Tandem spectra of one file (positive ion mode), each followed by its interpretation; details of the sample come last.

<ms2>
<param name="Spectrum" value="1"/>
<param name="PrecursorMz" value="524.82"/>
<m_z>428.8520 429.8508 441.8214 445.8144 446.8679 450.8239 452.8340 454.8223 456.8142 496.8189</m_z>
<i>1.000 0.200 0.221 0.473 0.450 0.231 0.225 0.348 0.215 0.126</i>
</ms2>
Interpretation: Likely inorganic or metal-containing ion. (p = 0.65). tR 4.6 min.

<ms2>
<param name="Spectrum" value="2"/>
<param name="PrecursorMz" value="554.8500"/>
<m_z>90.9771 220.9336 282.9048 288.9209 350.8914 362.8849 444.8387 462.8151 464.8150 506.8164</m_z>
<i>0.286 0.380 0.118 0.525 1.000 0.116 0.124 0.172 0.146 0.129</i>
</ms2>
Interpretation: Likely inorganic or metal-containing ion. (p = 0.80). tR 4.6 min.

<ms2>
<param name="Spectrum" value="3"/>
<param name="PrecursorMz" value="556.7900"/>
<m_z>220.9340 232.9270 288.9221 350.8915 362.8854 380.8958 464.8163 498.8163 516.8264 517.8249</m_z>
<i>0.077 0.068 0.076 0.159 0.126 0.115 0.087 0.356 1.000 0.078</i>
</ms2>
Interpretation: Likely inorganic or metal-containing ion. (p = 0.80). tR 4.6 min.

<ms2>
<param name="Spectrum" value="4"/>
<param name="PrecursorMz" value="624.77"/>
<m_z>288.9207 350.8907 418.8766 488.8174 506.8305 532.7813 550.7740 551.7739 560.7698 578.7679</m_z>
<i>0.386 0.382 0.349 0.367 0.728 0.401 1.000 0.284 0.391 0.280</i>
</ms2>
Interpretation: Likely inorganic or metal-containing ion. (p = 0.65). tR 4.5 min.

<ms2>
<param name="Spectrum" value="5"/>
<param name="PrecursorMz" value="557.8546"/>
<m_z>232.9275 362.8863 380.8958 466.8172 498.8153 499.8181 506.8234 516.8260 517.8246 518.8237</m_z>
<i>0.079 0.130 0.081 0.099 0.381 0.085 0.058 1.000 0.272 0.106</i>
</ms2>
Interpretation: Likely inorganic or metal-containing ion. (p = 0.80). tR 4.7 min.

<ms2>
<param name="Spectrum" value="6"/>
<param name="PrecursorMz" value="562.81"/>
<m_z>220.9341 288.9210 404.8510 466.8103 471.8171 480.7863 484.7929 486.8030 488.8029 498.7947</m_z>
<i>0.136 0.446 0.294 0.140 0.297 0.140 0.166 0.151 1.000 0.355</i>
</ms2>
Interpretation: Likely inorganic or metal-containing ion. (p = 0.65). tR 4.7 min.

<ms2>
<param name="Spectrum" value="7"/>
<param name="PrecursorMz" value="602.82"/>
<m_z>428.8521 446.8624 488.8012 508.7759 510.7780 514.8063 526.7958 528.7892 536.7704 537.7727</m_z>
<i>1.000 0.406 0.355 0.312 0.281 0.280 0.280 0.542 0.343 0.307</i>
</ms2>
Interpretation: Likely inorganic or metal-containing ion. (p = 0.65). tR 4.7 min.

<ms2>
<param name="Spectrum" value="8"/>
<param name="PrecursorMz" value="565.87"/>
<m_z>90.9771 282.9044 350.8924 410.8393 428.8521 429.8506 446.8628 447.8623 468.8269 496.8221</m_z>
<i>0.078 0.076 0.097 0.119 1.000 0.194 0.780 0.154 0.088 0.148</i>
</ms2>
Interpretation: Likely inorganic or metal-containing ion. (p = 0.80). tR 4.6 min.

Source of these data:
Organism or sample type: Nostoc punctiforme
MS platform: Q Exactive
Preparation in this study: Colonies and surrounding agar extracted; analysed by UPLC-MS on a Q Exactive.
Strain: ATCC 29133 (PCC 73102)
Genotype: pks2 knockout
Extract: colony and surrounding agar
Project: Nostoc punctiforme ATCC 29133
Repository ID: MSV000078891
